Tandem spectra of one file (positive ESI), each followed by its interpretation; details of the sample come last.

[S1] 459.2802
strong (>30%): 89.060 [C4H9O2+ (piece *CCOCCO)]
medium (5-30%): 74.097 87.045 [C4H7O2+] 133.086 [C6H13O3+ (piece *CCOCCOCCO)] 177.112 [C8H17O4+ (piece *CCOCCOCCOCCO)]
Call: [M+H]+ of C20H42O11, probably decaethylene glycol, OCCOCCOCCOCCOCCOCCOCCOCCOCCOCCO. Class: Organooxygen compounds. Eluted at 201 s.
Possible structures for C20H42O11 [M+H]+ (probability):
  decaethylene glycol, OCCOCCOCCOCCOCCOCCOCCOCCOCCOCCO 89%
  something else 11%

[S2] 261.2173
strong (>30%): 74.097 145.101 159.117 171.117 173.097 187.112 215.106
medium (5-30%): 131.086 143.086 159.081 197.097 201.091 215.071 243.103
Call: Tentative composition C13H29N2O3+. This scan alone may not settle the call. Some main peaks are unassigned, so the spectrum may be mixed. Eluted at 200 s.

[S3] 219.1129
strong (>30%): 159.092 [C10H11N2+ loss of C2H4O2] 160.076 [C10H10NO+ loss of C2H5NO] 177.103 [C10H13N2O+ loss of C2H2O]
medium (5-30%): 145.101 [C11H13+ loss of CH2N2O2] 173.096 201.104 [C12H13N2O+ loss of H2O] 219.113 [C12H15N2O2+ (precursor)]
weak (<5%): 131.086 132.081 [C9H10N+ loss of C3H5NO2] 191.107
Call: [M+H]+ of C12H14N2O2; a weak lead is N-Acetylserotonin, CC(=O)NCCc1c[nH]c2ccc(O)cc12 or something close to it. Class: Indoles and derivatives. Eluted at 192 s.
Possible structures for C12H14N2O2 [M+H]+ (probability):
  N-Acetylserotonin, CC(=O)NCCc1c[nH]c2ccc(O)cc12 10%
  N-[2-(2-oxo-1,3-dihydroindol-3-yl)ethyl]acetamide, CC(=O)NCCC1C(=O)Nc2ccccc21 9%
  1-acetyl-1,2,3,3a,8,8ahexahydropyrrolo[2,3-b]indol-3a-ol, CC(=O)N1CCC2(O)c3ccccc3NC12 4%
  something else 77%

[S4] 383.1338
strong (>30%): 74.097
medium (5-30%): 159.080 [C11H11O+] 213.092 [C14H13O2+ loss of C4H10O7] 218.849 227.107 [C15H15O2+ loss of C3H8O7] 229.123 [C15H17O2+ loss of C3H6O7] 231.101 259.097 [C15H15O4+ loss of C3H8O5] 273.112 301.107 319.119 [C17H19O6+ loss of CH2O2 + H2O] 347.114 [C18H19O7+ loss of 2 H2O] 365.129 383.135 [C18H23O9+ (precursor)]
Call: Ion C18H23O9+, likely [M+H]+ of C18H22O9; structure open. Eluted at 189 s.

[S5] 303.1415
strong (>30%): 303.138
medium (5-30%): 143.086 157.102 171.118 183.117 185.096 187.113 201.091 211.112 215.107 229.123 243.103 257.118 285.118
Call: Reads as calcium adduct ion (CaC12H27N2O2S+). Eluted at 175 s.

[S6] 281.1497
strong (>30%): 87.045 [C4H7O2+ loss of C10H14N2O2] 281.149 [C14H21N2O4+ (precursor)]
medium (5-30%): 96.081 [C6H10N+ loss of C8H11NO4] 119.086 [C9H11+ loss of C5H10N2O4] 122.060 [C7H8NO+ loss of C7H13NO3] 124.076 [C7H10NO+ loss of C7H11NO3] 152.070 [C8H10NO2+ loss of C6H11NO2] 175.076 [C11H11O2+ loss of C3H10N2O2] 189.091 [C12H13O2+ loss of C2H8N2O2] 192.102 [C11H14NO2+ loss of C3H7NO2] 208.134 [C12H18NO2+ loss of C2H3NO2] 217.085 235.094 253.155 [C13H21N2O3+ loss of CO]
Call: Tentative composition C14H21N2O4+. Eluted at 175 s.

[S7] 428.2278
strong (>30%): 74.097 [C4H12N+]
medium (5-30%): 57.071 [C4H9+] 278.175 338.196 [C18H28NO5+ loss of C3H6O3] 410.220 [C21H32NO7+ loss of H2O]
weak (<5%): 218.267 303.322 329.102 347.115 350.194 392.371 428.226 [C21H34NO8+ (precursor)]
Call: Tentative composition C21H34NO8+. Eluted at 178 s.

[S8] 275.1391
strong (>30%): 275.138 [C15H19N2O3+ (precursor)]
medium (5-30%): 157.101 [C12H13+ loss of C3H6N2O3] 159.080 [C11H11O+ loss of C4H8N2O2] 159.117 [C12H15+ loss of C3H4N2O3] 169.102 [C13H13+ loss of C2H6N2O3] 173.096 [C12H13O+ loss of C3H6N2O2] 183.117 [C14H15+ loss of CH4N2O3] 187.075 [C12H11O2+ loss of C3H8N2O] 201.091 [C13H13O2+ loss of C2H6N2O] 215.107 [C14H15O2+ loss of CH4N2O] 217.792 229.086 [C14H13O3+ loss of CH6N2] 229.122 258.113 [C15H16NO3+ loss of NH3]
Call: Composition C15H19N2O3+; not identified further. This scan alone may not settle the call. Eluted at 186 s.

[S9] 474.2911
strong (>30%): 74.097 103.039 [C4H7O3+]
medium (5-30%): 57.071 [C4H9+] 87.044 [C4H7O2+] 89.060 [C4H9O2+] 95.050 [C6H7O+] 133.086 [C6H13O3+] 339.387
weak (<5%): 147.065 [C6H11O4+] 147.081 [C10H11O+] 174.089 248.003 277.107
Call: Tentative composition C20H44NO11+. Eluted at 193 s.

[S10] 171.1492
strong (>30%): 72.045 [C3H6NO+ loss of C6H13N] 89.071 [C3H9N2O+ loss of C6H10] 171.149 [C9H19N2O+ (precursor)]
medium (5-30%): 55.055 [C4H7+ loss of C5H12N2O] 83.086 [C6H11+ loss of C3H8N2O] 128.062 143.086 148.977 156.093
weak (<5%): 81.070 [C6H9+ loss of C3H10N2O] 97.065 [C6H9O+ loss of C3H10N2] 111.044 111.081 [C7H11O+ loss of C2H8N2] 125.096 [C8H13O+ loss of CH6N2]
Call: [M+H]+ of C9H18N2O; best candidate, uncertain: 3-Cyclohexyl-1,1-dimethylurea, CN(C)C(=O)NC1CCCCC1. Eluted at 197 s.
Possible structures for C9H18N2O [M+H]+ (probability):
  3-Cyclohexyl-1,1-dimethylurea, CN(C)C(=O)NC1CCCCC1 54%
  something else 46%

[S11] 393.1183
strong (>30%): 74.097 157.101 227.107 [C15H15O2+ loss of C4H6O7] 237.091 [C16H13O2+ loss of C3H8O7] 239.107 [C16H15O2+ loss of C3H6O7] 283.097 [C17H15O4+ loss of C2H6O5] 301.109 [C17H17O5+ loss of C2H4O4] 329.106 335.205 347.114 [C18H19O7+ loss of CH2O2] 357.104 375.111 375.152 393.113
Call: Tentative composition C19H21O9+. Eluted at 173 s.

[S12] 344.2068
strong (>30%): 74.097 344.209 [C17H30NO6+ (precursor)]
medium (5-30%): 57.071 [C4H9+] 88.040 89.060 [C4H9O2+] 123.117 [C9H15+] 133.086 [C6H13O3+] 207.101 210.149 [C12H20NO2+ loss of C5H10O4] 228.160 [C12H22NO3+ loss of C5H8O3] 280.080 291.088 307.172 309.098
Call: Tentative composition C17H30NO6+. This spectrum alone may not be enough to confirm it. Eluted at 171 s.

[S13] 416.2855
strong (>30%): 74.097 89.060 [C4H9O2+] 133.086 [C6H13O3+]
medium (5-30%): 57.071 [C4H9+] 177.113 [C8H17O4+] 317.102 381.118
weak (<5%): 83.050 173.096 215.107 247.099 271.095 289.109 293.100
Call: Tentative composition C18H42NO9+. Eluted at 171 s.

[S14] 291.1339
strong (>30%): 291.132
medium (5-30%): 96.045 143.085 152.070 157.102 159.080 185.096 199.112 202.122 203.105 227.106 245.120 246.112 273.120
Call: Precursor loses CH3NO to 246.112. Low-mass fragments fit 157.102 C12H13+, 96.045 C5H6NO+. Eluted at 191 s.

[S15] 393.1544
strong (>30%): 74.097 185.096 [C13H13O+] 197.096 [C14H13O+ loss of C6H12O7] 211.111 213.091 [C14H13O2+ loss of C6H12O6] 215.107 [C14H15O2+ loss of C6H10O6] 225.092 [C15H13O2+ loss of C5H12O6] 227.105 239.107 [C16H15O2+ loss of C4H10O6] 255.102 [C16H15O3+ loss of C4H10O5] 283.096 329.103 [C18H17O6+ loss of C2H8O2] 347.113 [C18H19O7+ loss of C2H6O] 375.149
Call: Ion C20H25O8+, likely [M+H]+ of C20H24O8; structure open. Eluted at 181 s.

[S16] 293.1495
strong (>30%): 247.145 [C14H19N2O2+ loss of CH2O2] 275.137 293.149 [C15H21N2O4+ (precursor)]
medium (5-30%): 105.070 [C8H9+ loss of C7H12N2O4] 131.086 [C10H11+ loss of C5H10N2O4] 145.101 [C11H13+ loss of C4H8N2O4] 157.101 [C12H13+ loss of C3H8N2O4] 159.080 [C11H11O+ loss of C4H10N2O3] 187.076 [C12H11O2+ loss of C3H10N2O2] 187.111 [C13H15O+ loss of C2H6N2O3] 201.091 [C13H13O2+ loss of C2H8N2O2] 247.097 [C14H15O4+ loss of CH6N2] 248.128 [C14H18NO3+ loss of CH3NO] 275.097
Call: Tentative composition C15H21N2O4+. Eluted at 169 s.

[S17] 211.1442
strong (>30%): 211.144 [C11H19N2O2+ (precursor)]
medium (5-30%): 111.092 [C6H11N2+ loss of C5H8O2] 124.076 [C7H10NO+ loss of C4H9NO] 142.086 [C7H12NO2+ loss of C4H7N] 181.134 [C10H17N2O+ loss of CH2O]
weak (<5%): 56.050 [C3H6N+ loss of C8H13NO2] 69.034 [C4H5O+ loss of C7H14N2O] 73.053 74.061 [C3H8NO+ loss of C8H11NO] 95.086 [C7H11+ loss of C4H8N2O2] 114.092 [C6H12NO+ loss of C5H7NO] 123.081 [C8H11O+ loss of C3H8N2O] 125.084 165.091 [C10H13O2+ loss of CH6N2]
Call: Tentative composition C11H19N2O2+. Eluted at 170 s.

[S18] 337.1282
strong (>30%): 157.101 [C12H13+ loss of C5H8O7] 173.096 [C12H13O+ loss of C5H8O6] 187.111 [C13H15O+ loss of C4H6O6] 199.111 203.106 [C13H15O2+ loss of C4H6O5] 217.121 227.107 [C15H15O2+ loss of C2H6O5] 231.101 [C14H15O3+ loss of C3H6O4] 245.118 [C15H17O3+ loss of C2H4O4] 273.113 [C16H17O4+ loss of CH2O2 + H2O] 291.127 319.120 319.206 337.132 [C17H21O7+ (precursor)]
Call: Ion C17H21O7+, likely [M+H]+ of C17H20O7; structure open. Eluted at 201 s.

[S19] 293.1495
strong (>30%): 293.150 [C15H21N2O4+ (precursor)]
medium (5-30%): 119.086 [C9H11+ loss of C6H10N2O4] 138.091 [C8H12NO+ loss of C7H9NO3] 159.080 [C11H11O+ loss of C4H10N2O3] 161.096 [C11H13O+ loss of C4H8N2O3] 173.096 [C12H13O+ loss of C3H8N2O3] 175.112 [C12H15O+ loss of C3H6N2O3] 187.111 201.091 219.099 229.085 247.095 247.143 275.138
Call: Tentative composition C15H21N2O4+. This scan alone may not settle the call. Eluted at 190 s.

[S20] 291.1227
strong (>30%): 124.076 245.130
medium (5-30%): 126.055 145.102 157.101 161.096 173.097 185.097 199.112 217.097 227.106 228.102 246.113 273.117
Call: Ion C16H19O5+, likely [M+H]+ of C16H18O5; structure open. Some main peaks are unassigned, so the spectrum may be mixed. Eluted at 200 s.

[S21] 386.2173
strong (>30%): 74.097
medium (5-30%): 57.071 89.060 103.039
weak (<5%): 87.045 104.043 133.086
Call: Ranked ion formulas (unconfirmed): C19H32NO7+ (52% of fragment height). If C19H32NO7+: fragments: 133.086 C6H13O3+, 103.039 C4H7O3+, 89.060 C4H9O2+, 87.045 C4H7O2+, 57.071 C4H9+. Eluted at 176 s.

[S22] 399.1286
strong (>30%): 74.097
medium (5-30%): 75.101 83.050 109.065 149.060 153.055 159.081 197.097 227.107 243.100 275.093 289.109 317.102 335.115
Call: Tentative composition C18H23O10+. This scan alone may not settle the call. Eluted at 196 s.

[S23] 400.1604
strong (>30%): 74.097 [C4H12N+]
medium (5-30%): 57.071 [C4H9+] 218.067 [C8H12NO6+ loss of C10H14O3]
weak (<5%): 301.107 303.330 319.116
Call: Tentative composition C18H26NO9+. Eluted at 169 s.

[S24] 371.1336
strong (>30%): 74.097 89.060 [C4H9O2+] 217.957
medium (5-30%): 133.086 [C6H13O3+] 151.076 [C9H11O2+] 175.076 [C11H11O2+ loss of C6H12O7] 185.097 [C13H13O+ loss of C4H10O8] 189.091 [C12H13O2+ loss of C5H10O7] 215.107 [C14H15O2+ loss of C3H8O7] 243.102 [C15H15O3+ loss of C2H8O6] 247.095 267.032 289.107 [C16H17O5+ loss of CH6O4] 353.033
Call: Tentative composition C17H23O9+. Eluted at 188 s.

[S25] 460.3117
strong (>30%): 74.097 89.060 [C4H9O2+] 133.086 [C6H13O3+]
medium (5-30%): 87.044 [C4H7O2+] 177.112 [C8H17O4+]
weak (<5%): 57.071 221.138 303.331 415.251
Call: Tentative composition C20H46NO10+. Eluted at 186 s.

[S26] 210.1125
strong (>30%): 210.112 [C11H16NO3+ (precursor)]
medium (5-30%): 106.065 [C7H8N+ loss of C4H8O3] 118.065 [C8H8N+ loss of C3H8O3] 132.081 [C9H10N+ loss of C2H6O3] 136.076 [C8H10NO+ loss of C3H6O2] 178.086 [C10H12NO2+ loss of CH4O]
weak (<5%): 71.050 [C4H7O+ loss of C7H9NO2] 92.050 [C6H6N+ loss of C5H10O3] 110.060 [C6H8NO+ loss of C5H8O2] 117.058 [C8H7N+•] 122.060 [C7H8NO+ loss of C4H8O2] 130.065 [C9H8N+ loss of C2H8O3] 150.091 [C9H12NO+ loss of C2H4O2] 192.102 [C11H14NO2+ loss of H2O]
Call: Ion C11H16NO3+, likely [M+H]+ of C11H15NO3; structure open. Eluted at 185 s.
Possible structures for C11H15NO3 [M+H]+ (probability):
  methyl 5-(1-oxidopyridin-1-ium-3-yl)pentanoate, COC(=O)CCCCc1ccc[n+]([O-])c1 30%
  something else 70%

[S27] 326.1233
strong (>30%): 162.092 [C10H12NO+ loss of C5H8O6] 206.081 [C11H12NO3+ loss of C4H8O4] 248.092 [C13H14NO4+ loss of C2H6O3] 266.102 [C13H16NO5+ loss of C2H4O2]
medium (5-30%): 74.097 [C4H12N+] 124.076 [C7H10NO+] 220.098 [C12H14NO3+ loss of C3H6O4] 234.113 [C13H16NO3+ loss of C2H4O4] 262.108 [C14H16NO4+ loss of CH2O2 + H2O] 280.118 281.102 290.103 [C15H16NO5+ loss of 2 H2O] 308.112 326.121 [C15H20NO7+ (precursor)]
Call: Ion C15H20NO7+, likely [M+H]+ of C15H19NO7; structure open. Eluted at 191 s.

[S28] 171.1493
strong (>30%): 72.045 [C3H6NO+ loss of C6H13N] 89.072 [C3H9N2O+ loss of C6H10] 171.149 [C9H19N2O+ (precursor)]
medium (5-30%): 55.055 [C4H7+ loss of C5H12N2O] 71.050 [C4H7O+ loss of C5H12N2] 83.086 [C6H11+ loss of C3H8N2O] 111.044 128.062 143.086 148.978 156.094
weak (<5%): 86.061 [C4H8NO+ loss of C5H11N] 97.066 [C6H9O+ loss of C3H10N2] 130.966
Call: [M+H]+ of C9H18N2O; best candidate, uncertain: 3-Cyclohexyl-1,1-dimethylurea, CN(C)C(=O)NC1CCCCC1. Eluted at 174 s.
Possible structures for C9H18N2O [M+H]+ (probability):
  3-Cyclohexyl-1,1-dimethylurea, CN(C)C(=O)NC1CCCCC1 54%
  something else 46%

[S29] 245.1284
strong (>30%): 245.128 [C14H17N2O2+ (precursor)]
medium (5-30%): 105.070 [C8H9+ loss of C6H8N2O2] 129.070 [C10H9+ loss of C4H8N2O2] 143.086 [C11H11+ loss of C3H6N2O2] 145.101 [C11H13+ loss of C3H4N2O2] 157.101 [C12H13+ loss of C2H4N2O2] 171.081 [C12H11O+ loss of C2H6N2O] 171.116 [C13H15+ loss of CH2N2O2] 185.096 [C13H13O+ loss of CH4N2O] 199.076 [C13H11O2+ loss of CH6N2] 199.110 203.107 [C13H15O2+ loss of CH2N2] 217.086 217.123
Call: Tentative composition C14H17N2O2+. Another ion of the same compound would help confirm this. Eluted at 199 s.

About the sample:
Source given for the study: environmental samples
MS platform: Q Exactive HF
Preparation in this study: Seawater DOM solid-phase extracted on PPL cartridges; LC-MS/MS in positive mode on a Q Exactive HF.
Material: seawater dissolved organic matter
Method: LC-MS/MS positive mode, Q Exactive HF
Setting: ocean cast 36
Extract: PPL solid-phase extraction
Study: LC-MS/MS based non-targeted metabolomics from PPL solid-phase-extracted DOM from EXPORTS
